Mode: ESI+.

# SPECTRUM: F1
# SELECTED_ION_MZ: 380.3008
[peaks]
(81.070 22) [C6H9+]
(91.054 13) [C7H7+]
(93.070 15) [C7H9+]
(95.049 19) [C6H7O+]
(95.086 19) [C7H11+]
(97.065 19) [C6H9O+]
(105.070 17) [C8H9+]
(107.086 21) [C8H11+]
(109.065 15) [C7H9O+]
(109.101 22) [C8H13+]
(115.075 31) [C6H11O2+]
(119.086 17) [C9H11+]
(121.101 17) [C9H13+]
(123.044 29) [C7H7O2+]
(131.086 13) [C10H11+]
(133.101 21) [C10H13+]
(135.081 20) [C9H11O+]
(137.096 90) [C9H13O+]
(145.101 18) [C11H13+]
(173.154 26) [C10H21O2+]
(217.122 52)
(218.126 100)
(285.184 13)
(317.210 20)
(331.190 21)
(345.206 23)
(345.243 13)
(363.080 21)
Annotation: Ion formula probably C19H42NO6+. This ion alone may not settle the call. (p = 0.89). RT = 9.9 min

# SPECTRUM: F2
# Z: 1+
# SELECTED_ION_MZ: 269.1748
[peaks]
(81.069 7)
(85.100 6)
(93.069 5)
(95.084 13)
(107.086 9) [C8H11+]
(109.101 28) [C8H13+]
(113.096 8) [C7H13O+]
(119.086 5) [C9H11+]
(121.101 11) [C9H13+]
(123.117 9) [C9H15+]
(125.096 5) [C8H13O+]
(133.101 5) [C10H13+]
(135.080 12) [C9H11O+]
(135.117 6) [C10H15+]
(137.096 10) [C9H13O+]
(139.075 13) [C8H11O2+]
(149.133 16) [C11H17+]
(151.148 11) [C11H19+]
(163.148 9) [C12H19+]
(167.143 8) [C11H19O+]
(173.133 5) [C13H17+]
(175.148 6) [C13H19+]
(191.143 12) [C13H19O+]
(193.159 7) [C13H21O+]
(195.138 100) [C12H19O2+]
(237.149 10) [C14H21O3+]
(251.201 16)
(255.159 13) [C14H23O4+]
Annotation: Ion C15H25O4+, likely [M+H]+ of C15H24O4; structure open. (p = 0.89). RT = 9.7 min

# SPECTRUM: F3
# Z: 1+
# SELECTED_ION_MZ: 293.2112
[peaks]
(79.054 10) [C6H7+]
(81.070 10) [C6H9+]
(95.086 12) [C7H11+]
(105.070 34) [C8H9+]
(107.086 18) [C8H11+]
(109.101 15) [C8H13+]
(119.086 16) [C9H11+]
(121.101 13) [C9H13+]
(123.080 10) [C8H11O+]
(133.101 10) [C10H13+]
(135.081 10) [C9H11O+]
(135.117 14) [C10H15+]
(145.101 11) [C11H13+]
(147.117 12) [C11H15+]
(149.096 11) [C10H13O+]
(159.117 11) [C12H15+]
(163.112 16) [C11H15O+]
(175.149 13) [C13H19+]
(191.144 12) [C13H19O+]
(200.955 100)
(217.159 11) [C15H21O+]
(233.154 11) [C15H21O2+]
(247.170 22) [C16H23O2+]
(247.205 17) [C17H27O+]
(261.149 13)
(275.165 20)
(275.201 89) [C18H27O2+]
(293.211 31) [C18H29O3+ precursor]
Annotation: Ion formula C18H29O3+; adduct and structure open. (p = 1.00). RT = 9.8 min.
Structure candidates for C18H28O3 [M+H]+, most likely first: FA 18:4+1O, CCC=CCC1C(=O)C=CC1CCCCCCCC(=O)O 0.14; something else 0.86

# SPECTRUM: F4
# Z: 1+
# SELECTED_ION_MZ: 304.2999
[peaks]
(91.054 44) [C7H7+]
(212.237 26) [C14H30N+]
(304.300 100) [C21H38N+ precursor]
Annotation: Benzododecinium, CCCCCCCCCCCC[N+](C)(C)Cc1ccccc1 or a close isomer (C21H38N, [M]+). Class: Benzene and substituted derivatives. (p = 0.97). RT = 9.7 min.
Structure candidates for C21H38N [M]+, most likely first: Benzododecinium, CCCCCCCCCCCC[N+](C)(C)Cc1ccccc1 0.97; something else 0.03

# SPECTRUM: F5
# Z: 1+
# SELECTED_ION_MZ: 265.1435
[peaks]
(81.070 14) [C6H9+]
(93.070 10) [C7H9+]
(95.086 18) [C7H11+]
(101.060 8) [C5H9O2+]
(107.086 11) [C8H11+]
(109.065 9) [C7H9O+]
(109.101 12) [C8H13+]
(111.044 12) [C6H7O2+]
(119.086 8) [C9H11+]
(121.101 14) [C9H13+]
(123.080 19) [C8H11O+]
(127.075 10) [C7H11O2+]
(131.086 8) [C10H11+]
(135.081 8) [C9H11O+]
(145.102 11) [C11H13+]
(147.117 8) [C11H15+]
(149.096 8) [C10H13O+]
(159.117 9) [C12H15+]
(163.112 8) [C11H15O+]
(165.128 23) [C11H17O+]
(187.149 9) [C14H19+]
(191.107 100) [C12H15O2+]
(191.143 14) [C13H19O+]
(205.123 10) [C13H17O2+]
(205.159 16)
(233.118 15) [C14H17O3+]
(233.154 40)
(247.170 32)
Annotation: Ion C15H21O4+, likely [M+H]+ of C15H20O4; structure open. (p = 0.85). RT = 9.9 min

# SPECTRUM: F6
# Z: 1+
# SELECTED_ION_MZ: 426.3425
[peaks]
(81.070 18) [C6H9+]
(83.086 7) [C6H11+]
(85.101 12) [C6H13+]
(89.060 68) [C4H9O2+]
(93.070 9) [C7H9+]
(95.049 8) [C6H7O+]
(95.086 20) [C7H11+]
(99.044 7) [C5H7O2+]
(105.070 8) [C8H9+]
(107.086 11) [C8H11+]
(109.101 17) [C8H13+]
(119.086 8) [C9H11+]
(121.102 7) [C9H13+]
(123.081 7) [C8H11O+]
(123.117 8) [C9H15+]
(133.086 35) [C6H13O3+]
(133.101 9) [C10H13+]
(145.101 7) [C11H13+]
(163.112 6) [C11H15O+]
(177.112 12) [C8H17O4+]
(187.112 100) [C13H15O+]
(202.135 15) [C14H18O+•]
(245.154 29)
(283.176 15) [C12H27O7+]
(307.263 36) [C20H35O2+]
(390.298 17)
(408.261 7)
(409.316 15) [C21H45O7+]
Annotation: Ion C21H48NO7+, likely [M+NH4]+ of C21H44O7; structure open. This scan alone may not settle the call. (p = 0.88). RT = 9.9 min.
Structure candidates for C21H44O7 [M+NH4]+, most likely first: CCCCCCCCCOCCOCCOCCOCCOCCOCCO 0.18; something else 0.82

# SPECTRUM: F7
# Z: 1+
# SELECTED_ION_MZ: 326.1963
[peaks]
(79.054 52) [C6H7+]
(81.070 87) [C6H9+]
(83.086 35) [C6H11+]
(93.070 74) [C7H9+]
(94.073 36)
(95.086 90) [C7H11+]
(96.089 29)
(107.086 75) [C8H11+]
(109.101 68) [C8H13+]
(121.101 100) [C9H13+]
(122.105 46)
(123.117 35) [C9H15+]
(133.102 38) [C10H13+]
(135.117 53) [C10H15+]
(136.120 39)
(139.112 56) [C9H15O+]
(140.115 48)
(149.133 29) [C11H17+]
(165.091 60) [C10H13O2+]
(179.107 30) [C11H15O2+]
(184.133 87) [C10H18NO2+]
(206.199 66)
(207.101 59) [C12H15O3+]
(277.144 27) [C16H21O4+]
(291.196 48)
(308.259 32)
(308.295 89)
(309.206 40)
Annotation: Ion formula probably C17H28NO5+. (p = 0.57). RT = 9.8 min

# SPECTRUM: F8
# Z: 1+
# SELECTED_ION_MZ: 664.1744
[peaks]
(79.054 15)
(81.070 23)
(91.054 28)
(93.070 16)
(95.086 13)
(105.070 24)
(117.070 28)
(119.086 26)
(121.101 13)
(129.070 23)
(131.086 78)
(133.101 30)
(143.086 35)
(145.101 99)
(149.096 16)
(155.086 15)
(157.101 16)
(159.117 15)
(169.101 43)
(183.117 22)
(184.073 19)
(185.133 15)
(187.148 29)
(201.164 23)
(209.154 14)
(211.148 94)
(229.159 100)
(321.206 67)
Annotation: Small ions: 169.101 C13H13+, 159.117 C12H15+, 157.101 C12H13+, 155.086 C12H11+, 149.096 C10H13O+, 145.101 C11H13+, 143.086 C11H11+, 133.101 C10H13+, 131.086 C10H11+, 129.070 C10H9+, 121.101 C9H13+, 119.086 C9H11+, 117.070 C9H9+, 105.070 C8H9+, 95.086 C7H11+, 93.070 C7H9+, 91.054 C7H7+, 81.070 C6H9+, 79.054 C6H7+. No formula scored well. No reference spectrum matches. RT = 9.6 min

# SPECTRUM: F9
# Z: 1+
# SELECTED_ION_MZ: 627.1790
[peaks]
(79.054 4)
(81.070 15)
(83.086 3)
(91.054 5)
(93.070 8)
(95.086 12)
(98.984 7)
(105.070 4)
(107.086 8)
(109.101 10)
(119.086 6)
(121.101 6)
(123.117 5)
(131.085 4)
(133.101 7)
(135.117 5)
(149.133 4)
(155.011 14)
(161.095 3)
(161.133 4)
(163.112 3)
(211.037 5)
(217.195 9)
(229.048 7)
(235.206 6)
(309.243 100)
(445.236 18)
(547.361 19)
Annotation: Small ions: 133.101 C10H13+, 121.101 C9H13+, 119.086 C9H11+, 109.101 C8H13+, 107.086 C8H11+, 95.086 C7H11+, 93.070 C7H9+, 91.054 C7H7+, 81.070 C6H9+. No formula scored well. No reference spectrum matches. RT = 9.6 min

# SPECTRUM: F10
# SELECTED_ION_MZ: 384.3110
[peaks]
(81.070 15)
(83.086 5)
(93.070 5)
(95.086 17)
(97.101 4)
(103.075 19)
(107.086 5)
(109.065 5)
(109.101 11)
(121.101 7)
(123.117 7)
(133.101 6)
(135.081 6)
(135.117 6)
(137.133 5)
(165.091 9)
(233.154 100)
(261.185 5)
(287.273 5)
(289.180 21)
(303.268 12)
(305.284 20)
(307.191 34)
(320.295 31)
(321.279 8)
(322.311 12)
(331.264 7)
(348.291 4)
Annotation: Ion formula probably C22H42NO4+. Some main peaks are unassigned, so the spectrum may be mixed. RT = 9.8 min

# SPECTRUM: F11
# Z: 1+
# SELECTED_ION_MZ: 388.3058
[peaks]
(79.055 3)
(81.070 11) [C6H9+]
(83.086 2)
(85.101 8) [C6H13+]
(93.070 4)
(95.086 14) [C7H11+]
(97.101 3)
(107.085 4) [C8H11+]
(109.101 8) [C8H13+]
(113.096 10) [C7H13O+]
(119.086 3)
(121.101 7) [C9H13+]
(123.080 4)
(123.117 5) [C9H15+]
(133.101 3)
(135.117 4) [C10H15+]
(139.112 3)
(141.127 17) [C9H17O+]
(145.101 3)
(155.107 60) [C9H15O2+]
(223.206 20) [C15H27O+]
(233.191 3)
(251.201 11)
(267.159 2)
(269.248 8) [C17H33O2+]
(325.238 100) [C19H33O4+]
(335.293 6)
(352.320 3)
Annotation: Ion formula probably C21H42NO5+. (p = 0.72). RT = 9.7 min

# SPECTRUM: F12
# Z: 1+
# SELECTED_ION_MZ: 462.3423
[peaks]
(79.054 2)
(81.070 3)
(86.097 3)
(93.070 2)
(95.049 2)
(95.086 3)
(104.107 93) [C5H14NO+]
(105.070 3)
(107.086 3)
(109.065 2)
(109.101 3)
(113.060 2)
(119.086 3)
(121.101 3)
(132.102 20) [C6H14NO2+]
(135.080 2)
(143.086 2)
(147.081 2)
(163.112 2)
(173.096 2)
(462.343 100) [C24H48NO7+ precursor]
Annotation: [M+H]+ of C24H47NO7; a weak lead is LDGCC 14:0, CCCCCCCCCCCCCC(=O)OCC(O)COC(OCC[N+](C)(C)C)C(=O)[O-] or something close to it. (p = 0.65). RT = 9.6 min.
Structure candidates for C24H47NO7 [M+H]+, most likely first: LDGCC 14:0, CCCCCCCCCCCCCC(=O)OCC(O)COC(OCC[N+](C)(C)C)C(=O)[O-] 0.43; something else 0.57

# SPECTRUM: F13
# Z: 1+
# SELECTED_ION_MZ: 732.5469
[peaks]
(81.070 4)
(87.044 3)
(93.070 3)
(95.049 4) [C6H7O+]
(95.086 5) [C7H11+]
(97.065 7) [C6H9O+]
(99.081 7) [C6H11O+]
(101.096 5) [C6H13O+]
(105.070 4)
(109.065 3)
(111.044 3)
(115.075 23) [C6H11O2+]
(117.091 100) [C6H13O2+]
(119.086 3)
(121.065 3)
(123.080 3)
(135.081 4) [C9H11O+]
(137.059 3)
(145.101 3)
(149.097 3)
(157.101 4)
(157.122 3)
(161.097 3)
(165.091 3)
(175.133 44) [C9H19O3+]
(184.073 7)
(233.175 18) [C12H25O4+]
(291.218 4)
Annotation: [M+NH4]+ of C36H74O13; best candidate, uncertain: PPG (12), CC(O)COC(C)COC(C)COC(C)COC(C)COC(C)COC(C)COC(C)COC(C)COC(C)COC(C)COC(C)CO. (p = 0.66). RT = 9.7 min.
Structure candidates for C36H74O13 [M+NH4]+, most likely first: PPG (12), CC(O)COC(C)COC(C)COC(C)COC(C)COC(C)COC(C)COC(C)COC(C)COC(C)COC(C)COC(C)CO 0.66; OCCCOCCCOCCCOCCCOCCCOCCCOCCCOCCCOCCCOCCCOCCCOCCCO 0.05; something else 0.29

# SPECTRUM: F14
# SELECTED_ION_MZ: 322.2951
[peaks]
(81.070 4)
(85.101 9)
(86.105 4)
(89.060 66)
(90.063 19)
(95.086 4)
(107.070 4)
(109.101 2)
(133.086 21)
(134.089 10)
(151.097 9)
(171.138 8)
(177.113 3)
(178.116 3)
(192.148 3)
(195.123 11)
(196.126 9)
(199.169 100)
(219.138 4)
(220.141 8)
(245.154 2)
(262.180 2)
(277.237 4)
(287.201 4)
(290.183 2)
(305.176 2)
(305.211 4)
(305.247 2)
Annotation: Ion formula probably C17H40NO4+. Some main peaks are unassigned, so the spectrum may be mixed. RT = 9.9 min

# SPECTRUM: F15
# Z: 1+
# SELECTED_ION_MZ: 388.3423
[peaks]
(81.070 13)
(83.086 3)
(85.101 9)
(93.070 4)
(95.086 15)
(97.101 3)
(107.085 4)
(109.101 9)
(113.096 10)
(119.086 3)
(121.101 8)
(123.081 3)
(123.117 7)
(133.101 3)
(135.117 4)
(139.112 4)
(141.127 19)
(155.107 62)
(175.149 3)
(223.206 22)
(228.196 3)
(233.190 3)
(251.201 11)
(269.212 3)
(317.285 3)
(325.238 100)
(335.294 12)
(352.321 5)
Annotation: Ion formula probably C22H46NO4+. Some main peaks are unassigned, so the spectrum may be mixed. RT = 9.7 min

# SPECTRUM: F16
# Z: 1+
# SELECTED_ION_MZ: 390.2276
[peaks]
(81.070 20) [C6H9+]
(93.070 15) [C7H9+]
(95.086 25) [C7H11+]
(107.086 28) [C8H11+]
(109.065 15) [C7H9O+]
(109.101 13) [C8H13+]
(119.085 17) [C9H11+]
(121.101 22) [C9H13+]
(133.101 17) [C10H13+]
(135.081 36) [C9H11O+]
(147.080 17) [C10H11O+]
(149.096 22) [C10H13O+]
(157.101 15) [C12H13+]
(163.075 17) [C10H11O2+]
(171.117 14) [C13H15+]
(173.133 14) [C13H17+]
(189.091 15) [C12H13O2+]
(197.096 17) [C14H13O+]
(211.112 65) [C15H15O+]
(212.120 48) [C15H16O+•]
(213.128 18) [C15H17O+]
(229.122 12) [C15H17O2+]
(237.128 100)
(253.159 26) [C18H21O+]
(295.169 27) [C20H23O2+]
(313.180 28) [C20H25O3+]
(355.190 19) [C22H27O4+]
(373.200 20)
Annotation: Ion C22H32NO5+, likely [M+NH4]+ of C22H28O5; structure open. (p = 0.92). RT = 9.6 min

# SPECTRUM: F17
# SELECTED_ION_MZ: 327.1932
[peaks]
(81.070 23) [C6H9+]
(83.086 20) [C6H11+]
(93.070 14) [C7H9+]
(95.086 22) [C7H11+]
(98.984 36) [H4O4P+]
(101.096 16) [C6H13O+]
(105.070 15) [C8H9+]
(107.086 18) [C8H11+]
(109.065 12) [C7H9O+]
(109.101 18) [C8H13+]
(111.080 11) [C7H11O+]
(119.085 10) [C9H11+]
(121.101 17) [C9H13+]
(123.081 13) [C8H11O+]
(127.016 18) [C2H8O4P+]
(133.101 14) [C10H13+]
(135.081 12) [C9H11O+]
(135.117 11) [C10H15+]
(137.096 12) [C9H13O+]
(140.107 100)
(145.101 11) [C11H13+]
(171.117 11) [C13H15+]
(203.107 16)
(227.105 60) [C8H20O5P+]
(267.138 11)
(309.148 11)
(310.239 31)
(327.196 36) [C14H32O6P+ precursor]
Annotation: Ion C14H32O6P+, likely [M+H]+ of C14H31O6P; structure open. (p = 0.80). RT = 9.7 min.
Structure candidates for C14H31O6P [M+H]+, most likely first: CCCCOCCOP(=O)(OCC)OCCOCCCC (in silico) 0.16; something else 0.84

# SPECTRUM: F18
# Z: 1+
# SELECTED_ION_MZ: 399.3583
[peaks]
(81.070 6) [C6H9+]
(93.070 6) [C7H9+]
(95.049 6) [C6H7O+]
(95.086 5) [C7H11+]
(105.070 4) [C8H9+]
(107.086 5) [C8H11+]
(109.065 4) [C7H9O+]
(109.101 6) [C8H13+]
(119.086 6) [C9H11+]
(121.101 4)
(123.081 4) [C8H11O+]
(130.086 64) [C6H12NO2+]
(131.086 5) [C10H11+]
(133.101 6) [C10H13+]
(143.086 4)
(145.101 7) [C11H13+]
(147.080 4)
(151.075 9) [C9H11O2+]
(159.117 5) [C12H15+]
(161.096 6) [C11H13O+]
(171.117 4)
(173.097 5) [C12H13O+]
(173.133 4) [C13H17+]
(201.127 7) [C14H17O+]
(207.138 5) [C13H19O2+]
(228.196 100) [C13H26NO2+]
(381.244 11)
(399.359 43) [C23H47N2O3+ precursor]
Annotation: Ion C23H47N2O3+, likely [M+H]+ of C23H46N2O3; structure open. (p = 0.89). RT = 9.6 min

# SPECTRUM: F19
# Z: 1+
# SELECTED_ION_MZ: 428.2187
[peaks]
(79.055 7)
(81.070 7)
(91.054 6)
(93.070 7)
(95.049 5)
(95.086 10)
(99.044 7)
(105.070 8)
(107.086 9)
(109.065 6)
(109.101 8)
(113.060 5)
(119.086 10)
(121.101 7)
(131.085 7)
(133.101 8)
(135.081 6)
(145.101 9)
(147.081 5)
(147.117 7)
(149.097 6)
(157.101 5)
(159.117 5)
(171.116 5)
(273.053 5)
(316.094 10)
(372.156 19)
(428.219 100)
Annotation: Mass differences fit C4H8 to 372.156. Small ions: 171.116 C13H15+, 159.117 C12H15+, 157.101 C12H13+, 149.097 C10H13O+, 147.117 C11H15+, 145.101 C11H13+, 135.081 C9H11O+, 133.101 C10H13+, 131.085 C10H11+, 121.101 C9H13+, 119.086 C9H11+, 113.060 C6H9O2+, 109.101 C8H13+, 109.065 C7H9O+, 107.086 C8H11+, 105.070 C8H9+, 99.044 C5H7O2+, 95.086 C7H11+, 95.049 C6H7O+, 93.070 C7H9+, 91.054 C7H7+, 81.070 C6H9+, 79.055 C6H7+. No formula scored well. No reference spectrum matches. RT = 9.6 min

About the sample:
Source given for the study: Ocean Environmental Samples
Instrument: Q Exactive
Method: Q Exactive LC-MS
Title: 220420 PlumesBlooms EnvMetabOrbi
